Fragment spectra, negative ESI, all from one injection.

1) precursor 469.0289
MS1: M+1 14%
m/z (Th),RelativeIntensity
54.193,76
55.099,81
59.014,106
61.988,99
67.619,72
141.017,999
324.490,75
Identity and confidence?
Reads as salt cluster ion (C12H18O12Na5-). RT 1437 s. Collision energy 30.

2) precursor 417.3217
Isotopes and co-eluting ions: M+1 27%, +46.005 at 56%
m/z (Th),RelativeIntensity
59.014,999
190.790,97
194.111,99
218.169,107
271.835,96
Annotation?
Best ion formula, uncertain: C23H45O6-. RT 1438 s. Collision energy 30.
Annotated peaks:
- 59.014 = C2H3O2-

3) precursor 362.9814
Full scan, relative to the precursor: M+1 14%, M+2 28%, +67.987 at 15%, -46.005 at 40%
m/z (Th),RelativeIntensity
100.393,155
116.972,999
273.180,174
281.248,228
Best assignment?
Reads as salt cluster ion (C8H12O8ClNa4-). This scan alone may not settle the call. RT 1438 s. Collision energy 30.

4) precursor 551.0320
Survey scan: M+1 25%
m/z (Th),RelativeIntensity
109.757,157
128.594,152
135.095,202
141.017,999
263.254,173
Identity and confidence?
Reads as salt cluster ion (C14H21O14Na6-). This scan alone may not settle the call. RT 1439 s. Collision energy 30.

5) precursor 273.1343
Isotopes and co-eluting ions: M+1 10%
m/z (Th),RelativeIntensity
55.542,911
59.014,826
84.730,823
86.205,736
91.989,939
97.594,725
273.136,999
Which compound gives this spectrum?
Best ion formula, uncertain: C13H21O6-. This scan alone may not settle the call. Much of the strong signal is not assigned to this ion. RT 1439 s. Collision energy 30.

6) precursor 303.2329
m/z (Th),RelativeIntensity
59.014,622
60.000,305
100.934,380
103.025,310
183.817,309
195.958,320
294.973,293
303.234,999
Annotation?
Best ion formula, uncertain: C20H31O2-. This scan alone may not settle the call. The spectrum may be mixed. RT 1439 s. Collision energy 30.

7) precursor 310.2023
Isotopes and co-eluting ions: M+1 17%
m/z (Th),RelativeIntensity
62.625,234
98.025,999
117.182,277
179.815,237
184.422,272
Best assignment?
Best ion formula, uncertain: C17H28NO4-. This scan alone may not settle the call. Much of the strong signal is not assigned to this ion. RT 1440 s. Collision energy 30.

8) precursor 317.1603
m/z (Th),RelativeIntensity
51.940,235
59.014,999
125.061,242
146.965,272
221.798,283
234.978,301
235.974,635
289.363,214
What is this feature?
Best ion formula, uncertain: C15H25O7-. This scan alone may not settle the call. Much of the strong signal is not assigned to this ion. The spectrum may be mixed. RT 1441 s. Collision energy 30.

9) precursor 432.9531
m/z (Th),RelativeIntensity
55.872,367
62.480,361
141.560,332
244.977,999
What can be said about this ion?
Reads as inorganic or metal-containing ion. This scan alone may not settle the call. The spectrum may be mixed. RT 1442 s. Collision energy 30.

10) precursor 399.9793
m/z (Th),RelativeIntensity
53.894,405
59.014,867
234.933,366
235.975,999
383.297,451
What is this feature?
Reads as salt cluster ion (C8H14NO10PNa2K-). This scan alone may not settle the call. The spectrum may be mixed. RT 1442 s. Collision energy 30.

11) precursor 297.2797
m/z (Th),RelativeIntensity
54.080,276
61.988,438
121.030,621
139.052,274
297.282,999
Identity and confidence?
Best ion formula, uncertain: C19H37O2-. The spectrum may be mixed. RT 1442 s. Collision energy 30.

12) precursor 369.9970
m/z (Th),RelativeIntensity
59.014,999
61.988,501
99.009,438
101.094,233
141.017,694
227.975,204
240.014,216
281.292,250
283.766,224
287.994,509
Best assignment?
Reads as magnesium adduct ion (MgC16H9NO6Cl-). The spectrum may be mixed. RT 1443 s. Collision energy 30.

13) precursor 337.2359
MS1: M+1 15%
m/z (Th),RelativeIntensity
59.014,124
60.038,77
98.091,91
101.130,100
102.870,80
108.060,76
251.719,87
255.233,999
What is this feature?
Best ion formula, uncertain: C18H34NaO4-. Another ion of the same compound would help confirm this. RT 1443 s. Collision energy 30.
Annotated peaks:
- 59.014 = C2H3O2-
- 255.233 = C16H31O2- (loss of C2H3NaO2)

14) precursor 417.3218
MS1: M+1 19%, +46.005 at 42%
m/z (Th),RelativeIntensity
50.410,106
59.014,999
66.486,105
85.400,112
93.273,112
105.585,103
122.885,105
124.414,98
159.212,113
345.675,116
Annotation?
Composition C23H45O6-; not identified further. RT 1444 s. Collision energy 30.
Annotated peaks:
- 59.014 = C2H3O2-

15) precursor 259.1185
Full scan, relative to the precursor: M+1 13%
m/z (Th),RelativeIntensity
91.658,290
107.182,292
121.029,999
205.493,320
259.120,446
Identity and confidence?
Best ion formula, uncertain: C12H19O6-. This scan alone may not settle the call. RT 1445 s. Collision energy 30.
Annotated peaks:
- 121.029 = C7H5O2-
- 259.120 = precursor

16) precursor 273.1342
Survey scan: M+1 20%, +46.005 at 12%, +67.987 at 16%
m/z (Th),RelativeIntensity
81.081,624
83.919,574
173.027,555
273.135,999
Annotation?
Best ion formula, uncertain: C13H21O6-. This scan alone may not settle the call. Much of the strong signal is not assigned to this ion. RT 1445 s. Collision energy 30.

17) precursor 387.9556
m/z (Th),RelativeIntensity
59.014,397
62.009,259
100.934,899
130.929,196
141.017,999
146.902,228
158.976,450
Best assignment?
Reads as inorganic or metal-containing ion. This scan alone may not settle the call. The spectrum may be mixed. RT 1445 s. Collision energy 30.

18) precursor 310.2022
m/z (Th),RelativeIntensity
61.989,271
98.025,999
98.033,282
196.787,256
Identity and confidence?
Best ion formula, uncertain: C17H28NO4-. RT 1445 s. Collision energy 30.
Annotated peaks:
- 98.025 = C4H4NO2-

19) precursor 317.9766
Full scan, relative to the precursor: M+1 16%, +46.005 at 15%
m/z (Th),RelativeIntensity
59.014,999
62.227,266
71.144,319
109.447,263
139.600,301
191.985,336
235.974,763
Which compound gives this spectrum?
Reads as salt cluster ion (C6H11NO8PNaK-). This scan alone may not settle the call. RT 1445 s. Collision energy 30.

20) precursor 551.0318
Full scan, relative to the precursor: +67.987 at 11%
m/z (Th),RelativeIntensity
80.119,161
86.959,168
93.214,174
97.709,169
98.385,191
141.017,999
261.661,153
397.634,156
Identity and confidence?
Reads as salt cluster ion (C14H21O14Na6-). This scan alone may not settle the call. RT 1446 s. Collision energy 30.

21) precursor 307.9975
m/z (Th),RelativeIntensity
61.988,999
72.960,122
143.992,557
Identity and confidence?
Reads as salt cluster ion (C6H9NO9Na3-). RT 1446 s. Collision energy 30.

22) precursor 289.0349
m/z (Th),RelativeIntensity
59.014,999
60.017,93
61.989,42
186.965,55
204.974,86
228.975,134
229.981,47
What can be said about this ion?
Candidate ion formulas, none certain: C14H9O7- (38% of fragment height). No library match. The spectrum may be mixed. RT 1447 s. Collision energy 30.

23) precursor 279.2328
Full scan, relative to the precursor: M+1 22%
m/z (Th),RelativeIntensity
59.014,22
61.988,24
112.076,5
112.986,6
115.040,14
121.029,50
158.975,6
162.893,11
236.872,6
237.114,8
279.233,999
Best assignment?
Composition C18H31O2-; not identified further. RT 1447 s. Collision energy 30.

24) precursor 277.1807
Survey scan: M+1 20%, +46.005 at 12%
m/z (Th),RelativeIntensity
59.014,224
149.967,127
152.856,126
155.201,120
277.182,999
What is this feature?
Composition C17H25O3-; not identified further. RT 1449 s. Collision energy 30.

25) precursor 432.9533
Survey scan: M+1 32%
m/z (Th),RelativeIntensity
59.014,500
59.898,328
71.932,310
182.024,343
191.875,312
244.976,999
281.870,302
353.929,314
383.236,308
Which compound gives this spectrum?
Reads as inorganic or metal-containing ion. RT 1449 s. Collision energy 30.

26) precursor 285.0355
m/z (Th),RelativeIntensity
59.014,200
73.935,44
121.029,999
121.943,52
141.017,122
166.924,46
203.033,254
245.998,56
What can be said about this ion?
Candidate ion formulas, none certain: C10H9N2O8- (45% of fragment height). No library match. The spectrum may be mixed. RT 1450 s. Collision energy 30.

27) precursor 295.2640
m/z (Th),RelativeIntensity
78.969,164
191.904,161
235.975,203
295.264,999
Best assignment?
Best ion formula, uncertain: C19H35O2-. The spectrum may be mixed. RT 1450 s. Collision energy 30.

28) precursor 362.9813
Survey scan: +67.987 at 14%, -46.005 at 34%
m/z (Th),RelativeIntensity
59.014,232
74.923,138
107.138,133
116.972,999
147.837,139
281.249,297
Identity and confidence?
Reads as salt cluster ion (C8H12O8ClNa4-). RT 1450 s. Collision energy 30.

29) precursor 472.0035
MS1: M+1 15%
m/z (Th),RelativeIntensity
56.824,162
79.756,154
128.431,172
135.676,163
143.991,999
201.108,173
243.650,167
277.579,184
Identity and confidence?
Reads as salt cluster ion (C10H15NO13Na5-). This scan alone may not settle the call. RT 1450 s. Collision energy 30.

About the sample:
Sample origin: Caenorhabditis elegans
Acquired on: Thermo Orbitrap ID-X Tribrid
Run details: material: whole worms (day 1 adults); medium: NGM plates with OP50, 51 mM NaCl; method: negative mode lipidomics, C18; genotype: wild type; time: day 1 adult; chromatography: Reversed phase; Thermo Accucore Vanquish C18+ UHPLC (100 x 2.1mm, 1.5um)
Dataset: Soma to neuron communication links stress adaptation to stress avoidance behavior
